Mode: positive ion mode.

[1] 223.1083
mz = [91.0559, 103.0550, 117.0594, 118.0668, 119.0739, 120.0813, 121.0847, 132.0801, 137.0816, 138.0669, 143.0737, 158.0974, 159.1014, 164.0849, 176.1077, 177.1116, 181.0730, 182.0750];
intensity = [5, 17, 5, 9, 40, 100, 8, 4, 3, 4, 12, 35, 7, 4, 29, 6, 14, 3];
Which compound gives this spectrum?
Ion C11H15N2O3+, likely [M+H]+ of C11H14N2O3; structure open. tR 45 s.
Annotated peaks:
103.0550 C8H7+ (C3H8N2O3 lost)
119.0739 C8H9N+•
143.0737 C10H9N+•

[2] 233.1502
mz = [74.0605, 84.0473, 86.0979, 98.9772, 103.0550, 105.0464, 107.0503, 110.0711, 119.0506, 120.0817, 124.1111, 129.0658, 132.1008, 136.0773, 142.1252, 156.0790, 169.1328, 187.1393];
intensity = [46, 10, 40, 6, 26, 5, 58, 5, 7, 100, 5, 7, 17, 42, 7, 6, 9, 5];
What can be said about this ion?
Ion C10H21N2O4+, likely [M+H]+ of C10H20N2O4; structure open. Likely class: Carboxylic acids and derivatives. tR 38 s.
Annotated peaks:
74.0605 C3H8NO+ (C7H13NO3 lost)
103.0550 C8H7+ (C2H14N2O4 lost)
107.0503 C7H7O+ (C3H14N2O3 lost)
119.0506 C8H7O+ (C2H14N2O3 lost)
129.0658 C5H9N2O2+ (C5H12O2 lost)
136.0773 C8H10NO+ (C2H11NO3 lost)

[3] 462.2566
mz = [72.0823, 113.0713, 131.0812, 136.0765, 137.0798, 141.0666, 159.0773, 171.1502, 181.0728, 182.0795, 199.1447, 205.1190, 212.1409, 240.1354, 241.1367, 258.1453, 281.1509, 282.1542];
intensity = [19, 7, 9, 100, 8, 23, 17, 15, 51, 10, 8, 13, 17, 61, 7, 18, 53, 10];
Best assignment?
Fragments with one fitting formula: 159.0773 C6H11N2O3+, 141.0666 C6H9N2O2+, 131.0812 C5H11N2O2+, 113.0713 C5H9N2O+. tR 42 s.

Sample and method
Source given for the study: food metagenome
Acquired on: maXis
Run details: extract: ethanol-water; material: beverage; method: C18 reverse phase, positive ESI, maXis Impact HD
Study: GFOP - Food - Plate1-26;28
Accession: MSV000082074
